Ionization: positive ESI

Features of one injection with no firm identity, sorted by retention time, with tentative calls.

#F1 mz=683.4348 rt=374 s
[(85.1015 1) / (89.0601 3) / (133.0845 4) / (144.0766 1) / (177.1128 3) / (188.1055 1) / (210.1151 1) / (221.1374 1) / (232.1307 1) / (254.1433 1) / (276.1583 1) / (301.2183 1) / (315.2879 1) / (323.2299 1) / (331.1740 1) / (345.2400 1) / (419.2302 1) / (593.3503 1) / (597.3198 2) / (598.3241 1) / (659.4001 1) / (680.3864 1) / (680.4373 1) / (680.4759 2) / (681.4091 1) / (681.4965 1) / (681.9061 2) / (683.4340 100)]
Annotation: Tentative composition C37H63O11+. This scan alone may not settle the call.

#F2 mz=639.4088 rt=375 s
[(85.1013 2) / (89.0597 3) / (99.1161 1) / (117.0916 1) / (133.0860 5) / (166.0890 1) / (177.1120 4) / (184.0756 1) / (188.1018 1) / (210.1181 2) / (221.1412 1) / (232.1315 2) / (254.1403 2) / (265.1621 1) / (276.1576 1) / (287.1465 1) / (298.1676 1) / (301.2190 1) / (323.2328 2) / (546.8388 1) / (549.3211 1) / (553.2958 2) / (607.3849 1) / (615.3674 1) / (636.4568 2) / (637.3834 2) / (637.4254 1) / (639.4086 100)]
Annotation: Composition C35H59O10+; not identified further. This scan alone may not settle the call.

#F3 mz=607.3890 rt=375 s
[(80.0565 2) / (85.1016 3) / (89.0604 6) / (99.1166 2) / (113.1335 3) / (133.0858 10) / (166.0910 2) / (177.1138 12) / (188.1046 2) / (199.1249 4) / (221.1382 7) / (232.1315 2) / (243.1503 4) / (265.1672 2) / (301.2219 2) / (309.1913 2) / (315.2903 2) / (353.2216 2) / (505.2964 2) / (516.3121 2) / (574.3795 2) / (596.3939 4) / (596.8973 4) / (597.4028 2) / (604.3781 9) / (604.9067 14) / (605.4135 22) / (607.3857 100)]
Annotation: Low-mass fragments fit 133.0858 C6H13O3+, 99.1166 C7H15+, 89.0604 C4H9O2+, 85.1016 C6H13+. Often a marker: 133.0858 (polyethylene glycol unit), 89.0604 (polyethylene glycol unit); isomers are possible.

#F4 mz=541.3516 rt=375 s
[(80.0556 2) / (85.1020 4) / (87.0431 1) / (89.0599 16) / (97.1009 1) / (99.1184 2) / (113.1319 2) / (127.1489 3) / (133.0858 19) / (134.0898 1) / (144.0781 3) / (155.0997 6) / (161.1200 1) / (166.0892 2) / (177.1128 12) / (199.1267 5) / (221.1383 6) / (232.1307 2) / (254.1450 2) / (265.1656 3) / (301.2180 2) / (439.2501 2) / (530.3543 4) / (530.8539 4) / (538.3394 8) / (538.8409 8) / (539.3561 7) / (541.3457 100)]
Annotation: Low-mass fragments fit 133.0858 C6H13O3+, 127.1489 C9H19+, 113.1319 C8H17+, 97.1009 C7H13+, 89.0599 C4H9O2+. Often a marker: 133.0858 (polyethylene glycol unit), 89.0599 (polyethylene glycol unit); isomers are possible.

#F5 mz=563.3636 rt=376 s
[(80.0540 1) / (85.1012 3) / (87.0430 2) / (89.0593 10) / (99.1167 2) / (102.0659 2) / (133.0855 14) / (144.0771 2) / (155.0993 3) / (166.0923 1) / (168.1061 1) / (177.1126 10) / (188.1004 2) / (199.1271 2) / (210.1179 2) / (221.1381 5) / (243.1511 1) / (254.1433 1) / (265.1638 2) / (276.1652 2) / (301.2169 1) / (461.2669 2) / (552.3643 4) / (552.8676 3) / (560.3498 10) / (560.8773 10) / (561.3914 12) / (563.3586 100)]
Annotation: Low-mass fragments fit 102.0659 C3H8N3O+, 99.1167 C7H15+, 89.0593 C4H9O2+, 85.1012 C6H13+. Often a marker: 89.0593 (polyethylene glycol unit); isomers are possible.

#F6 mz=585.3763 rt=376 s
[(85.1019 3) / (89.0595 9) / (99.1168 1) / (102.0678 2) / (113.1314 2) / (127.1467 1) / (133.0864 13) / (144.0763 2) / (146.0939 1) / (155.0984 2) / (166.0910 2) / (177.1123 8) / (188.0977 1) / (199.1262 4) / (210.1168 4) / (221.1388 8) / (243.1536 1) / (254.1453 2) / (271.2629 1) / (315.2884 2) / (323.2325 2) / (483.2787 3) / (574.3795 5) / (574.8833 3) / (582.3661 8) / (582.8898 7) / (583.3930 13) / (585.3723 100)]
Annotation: Low-mass fragments fit 144.0763 C5H10N3O2+, 133.0864 C6H13O3+, 99.1168 C7H15+, 89.0595 C4H9O2+, 85.1019 C6H13+. Often a marker: 133.0864 (polyethylene glycol unit), 89.0595 (polyethylene glycol unit); isomers are possible.

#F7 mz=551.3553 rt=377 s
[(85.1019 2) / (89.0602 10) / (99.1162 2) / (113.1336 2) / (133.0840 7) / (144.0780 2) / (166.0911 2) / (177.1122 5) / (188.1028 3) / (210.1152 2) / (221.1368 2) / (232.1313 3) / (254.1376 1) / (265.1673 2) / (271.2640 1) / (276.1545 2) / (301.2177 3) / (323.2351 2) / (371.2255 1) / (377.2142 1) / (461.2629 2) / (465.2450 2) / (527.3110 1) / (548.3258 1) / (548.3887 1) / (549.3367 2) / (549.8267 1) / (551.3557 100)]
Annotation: Composition C29H52NaO8+; not identified further. Another ion of the same compound would help confirm this.

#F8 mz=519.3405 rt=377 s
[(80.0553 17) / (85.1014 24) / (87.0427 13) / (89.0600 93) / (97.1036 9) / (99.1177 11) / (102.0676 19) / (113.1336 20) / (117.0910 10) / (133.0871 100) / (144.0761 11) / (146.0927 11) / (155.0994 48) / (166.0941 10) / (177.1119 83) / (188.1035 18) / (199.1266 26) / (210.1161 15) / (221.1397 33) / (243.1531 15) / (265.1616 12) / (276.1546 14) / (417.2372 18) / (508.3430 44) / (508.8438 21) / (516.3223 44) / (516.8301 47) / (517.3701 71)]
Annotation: Low-mass fragments fit 117.0910 C6H13O2+, 89.0600 C4H9O2+, 85.1014 C6H13+. Often a marker: 89.0600 (polyethylene glycol unit); isomers are possible.

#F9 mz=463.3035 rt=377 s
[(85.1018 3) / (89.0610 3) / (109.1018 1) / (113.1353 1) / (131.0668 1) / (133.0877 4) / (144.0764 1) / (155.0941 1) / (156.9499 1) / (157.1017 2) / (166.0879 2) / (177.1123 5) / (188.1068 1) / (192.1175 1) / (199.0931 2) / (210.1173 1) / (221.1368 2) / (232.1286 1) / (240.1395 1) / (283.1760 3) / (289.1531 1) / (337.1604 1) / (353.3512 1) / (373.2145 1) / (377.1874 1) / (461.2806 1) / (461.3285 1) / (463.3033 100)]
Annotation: Tentative composition C25H44NaO6+. Another ion of the same compound would help confirm this.

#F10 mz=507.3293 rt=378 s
[(85.1025 3) / (87.0429 1) / (89.0598 11) / (97.1012 2) [C7H13+] / (99.1195 1) / (111.1169 2) [C8H15+] / (113.1304 2) / (117.0907 2) [C6H13O2+] / (127.1472 2) [C9H19+] / (133.0862 8) / (144.0770 4) / (155.0687 1) [C6H12NaO3+] / (166.0910 3) / (177.1124 5) / (188.1048 3) / (221.1401 2) / (232.1311 3) / (265.1662 1) / (279.2034 1) / (289.1638 1) [C14H25O6+] / (327.2014 2) / (378.3445 2) / (381.2291 1) [C21H33O6+] / (417.2376 2) / (419.2289 1) / (421.2207 2) [C21H34NaO7+ loss of C6H14] / (505.3026 1) / (507.3292 100) [C27H48NaO7+ precursor]]
Annotation: Tentatively CCCCCCCCCc1ccc(OCCOCCOCCOCCOCCOCCO)cc1 or a related isomer (C27H48O7, [M+Na]+). Another ion of the same compound would help confirm this. Estimated probability 0.50.

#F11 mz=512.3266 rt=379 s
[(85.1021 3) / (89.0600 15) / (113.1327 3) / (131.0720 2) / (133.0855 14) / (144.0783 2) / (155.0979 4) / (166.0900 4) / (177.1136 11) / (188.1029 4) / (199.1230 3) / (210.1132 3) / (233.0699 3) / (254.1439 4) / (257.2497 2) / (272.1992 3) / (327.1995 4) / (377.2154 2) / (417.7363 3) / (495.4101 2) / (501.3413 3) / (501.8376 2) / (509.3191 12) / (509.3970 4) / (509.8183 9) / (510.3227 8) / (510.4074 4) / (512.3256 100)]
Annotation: Low-mass fragments fit 113.1327 C8H17+, 89.0600 C4H9O2+. Often a marker: 89.0600 (polyethylene glycol unit); isomers are possible.

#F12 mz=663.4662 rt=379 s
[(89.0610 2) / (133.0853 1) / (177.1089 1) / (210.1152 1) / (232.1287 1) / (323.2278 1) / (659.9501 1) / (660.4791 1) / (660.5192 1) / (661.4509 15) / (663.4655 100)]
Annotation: Composition C33H68NaO11+; not identified further. Another ion of the same compound would help confirm this.

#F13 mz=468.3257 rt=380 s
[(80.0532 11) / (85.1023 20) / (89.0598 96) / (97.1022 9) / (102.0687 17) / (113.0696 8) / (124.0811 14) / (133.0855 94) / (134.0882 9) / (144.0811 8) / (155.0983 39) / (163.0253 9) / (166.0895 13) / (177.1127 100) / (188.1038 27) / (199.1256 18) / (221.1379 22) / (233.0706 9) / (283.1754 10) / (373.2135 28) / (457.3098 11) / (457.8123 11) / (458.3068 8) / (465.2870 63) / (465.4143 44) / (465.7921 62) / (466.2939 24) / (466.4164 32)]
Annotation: Low-mass fragments fit 144.0811 C10H10N+, 89.0598 C4H9O2+. Often a marker: 89.0598 (polyethylene glycol unit); isomers are possible.

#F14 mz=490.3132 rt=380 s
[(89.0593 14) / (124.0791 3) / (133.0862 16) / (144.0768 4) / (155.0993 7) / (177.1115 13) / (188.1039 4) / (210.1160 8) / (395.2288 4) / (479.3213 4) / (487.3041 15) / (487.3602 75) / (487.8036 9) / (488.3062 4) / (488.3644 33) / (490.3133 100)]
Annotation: Low-mass fragments fit 144.0768 C5H10N3O2+, 133.0862 C6H13O3+, 89.0593 C4H9O2+. Often a marker: 133.0862 (polyethylene glycol unit), 89.0593 (polyethylene glycol unit); isomers are possible.

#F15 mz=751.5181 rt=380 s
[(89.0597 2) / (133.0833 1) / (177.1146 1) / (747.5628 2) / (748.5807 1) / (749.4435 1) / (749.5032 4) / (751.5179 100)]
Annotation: Tentative composition C43H77O6P2+. This scan alone may not settle the call.

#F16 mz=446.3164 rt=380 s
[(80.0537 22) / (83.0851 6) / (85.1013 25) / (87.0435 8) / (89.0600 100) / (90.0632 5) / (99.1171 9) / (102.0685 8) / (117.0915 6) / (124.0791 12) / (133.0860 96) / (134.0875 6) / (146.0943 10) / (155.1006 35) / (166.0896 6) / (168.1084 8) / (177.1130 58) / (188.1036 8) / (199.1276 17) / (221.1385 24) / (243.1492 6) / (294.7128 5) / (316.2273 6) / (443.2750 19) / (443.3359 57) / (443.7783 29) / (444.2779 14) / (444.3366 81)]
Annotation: Low-mass fragments fit 133.0860 C6H13O3+, 117.0915 C6H13O2+, 99.1171 C7H15+, 89.0600 C4H9O2+, 87.0435 C4H7O2+, 85.1013 C6H13+, 83.0851 C6H11+. Often a marker: 133.0860 (polyethylene glycol unit), 89.0600 (polyethylene glycol unit); isomers are possible.

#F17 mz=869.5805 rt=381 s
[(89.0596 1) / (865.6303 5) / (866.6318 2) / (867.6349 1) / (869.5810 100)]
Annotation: Tentative composition C42H86NaO16+. Another ion of the same compound would help confirm this.

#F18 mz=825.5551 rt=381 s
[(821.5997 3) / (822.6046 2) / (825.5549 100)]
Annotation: Tentative composition C40H82NaO15+. Another ion of the same compound would help confirm this.

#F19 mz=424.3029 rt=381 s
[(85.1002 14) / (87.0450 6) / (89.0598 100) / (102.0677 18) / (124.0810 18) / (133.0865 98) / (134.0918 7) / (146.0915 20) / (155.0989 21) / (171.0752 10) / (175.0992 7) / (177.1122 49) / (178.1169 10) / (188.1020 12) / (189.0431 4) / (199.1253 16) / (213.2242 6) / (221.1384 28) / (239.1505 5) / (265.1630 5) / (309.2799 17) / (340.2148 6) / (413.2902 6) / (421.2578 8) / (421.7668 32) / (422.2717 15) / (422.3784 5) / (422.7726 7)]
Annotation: Low-mass fragments fit 133.0865 C6H13O3+, 89.0598 C4H9O2+. Often a marker: 133.0865 (polyethylene glycol unit), 89.0598 (polyethylene glycol unit); isomers are possible.
